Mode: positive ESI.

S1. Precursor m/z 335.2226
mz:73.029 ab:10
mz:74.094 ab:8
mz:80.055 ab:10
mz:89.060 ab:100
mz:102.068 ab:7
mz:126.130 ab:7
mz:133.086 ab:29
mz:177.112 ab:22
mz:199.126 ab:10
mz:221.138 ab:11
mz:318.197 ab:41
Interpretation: Likely formula C20H30O4 ([M+H]+, ion C20H31O4+). Confidence 0.74.
Chance of each structure for C20H30O4 [M+H]+: 27% Prostaglandin J2, CCCCCC(O)C=CC1C(=O)C=CC1CC=CCCCC(=O)O | 73% none of these

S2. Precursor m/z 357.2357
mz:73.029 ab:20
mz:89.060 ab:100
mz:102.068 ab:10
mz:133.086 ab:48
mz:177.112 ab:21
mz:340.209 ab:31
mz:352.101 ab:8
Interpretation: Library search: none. Formula candidates: C16H34N2NaO5+, score 0.21. Mass differences fit NH3 to 340.209. Fragments with one fitting formula: 133.086 C6H13O3+, 89.060 C4H9O2+. Commonly read as 133.086 (polyethylene glycol unit), 89.060 (polyethylene glycol unit), though other structures fit.

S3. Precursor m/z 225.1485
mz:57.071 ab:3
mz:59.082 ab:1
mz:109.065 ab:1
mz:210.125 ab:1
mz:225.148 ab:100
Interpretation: Likely formula C13H20O3 ([M+H]+, ion C13H21O3+). Confidence 0.84.

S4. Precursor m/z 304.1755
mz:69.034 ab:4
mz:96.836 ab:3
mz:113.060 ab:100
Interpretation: [M+NH4]+ of C14H22O6, probably C=C(C)C(=O)OCCOCCOCCOC(=O)C(=C)C. Class: Carboxylic acids and derivatives. Confidence 0.74.
Chance of each structure for C14H22O6 [M+NH4]+: 74% C=C(C)C(=O)OCCOCCOCCOC(=O)C(=C)C | 26% none of these

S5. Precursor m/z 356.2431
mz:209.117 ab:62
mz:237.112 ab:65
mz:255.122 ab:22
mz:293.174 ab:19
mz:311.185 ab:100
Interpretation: Likely formula C19H30O5 ([M+NH4]+, ion C19H34NO5+). Confidence 0.87.

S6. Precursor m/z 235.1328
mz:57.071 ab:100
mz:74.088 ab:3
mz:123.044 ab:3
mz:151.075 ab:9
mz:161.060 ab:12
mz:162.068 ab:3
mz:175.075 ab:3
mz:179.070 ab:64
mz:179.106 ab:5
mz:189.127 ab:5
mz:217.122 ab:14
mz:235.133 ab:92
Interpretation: Likely formula C14H18O3 ([M+H]+, ion C14H19O3+). Confidence 0.74.

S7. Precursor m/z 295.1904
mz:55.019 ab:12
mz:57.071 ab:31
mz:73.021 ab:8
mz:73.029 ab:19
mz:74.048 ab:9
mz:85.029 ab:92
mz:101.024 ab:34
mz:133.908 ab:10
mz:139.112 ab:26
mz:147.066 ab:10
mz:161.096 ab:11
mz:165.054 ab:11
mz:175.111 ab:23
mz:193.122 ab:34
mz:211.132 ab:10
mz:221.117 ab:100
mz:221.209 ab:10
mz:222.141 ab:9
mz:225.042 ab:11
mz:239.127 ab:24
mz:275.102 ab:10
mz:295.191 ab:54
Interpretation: Likely formula C17H26O4 ([M+H]+, ion C17H27O4+). Confidence 0.85.

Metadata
Sample metadata: blank injection
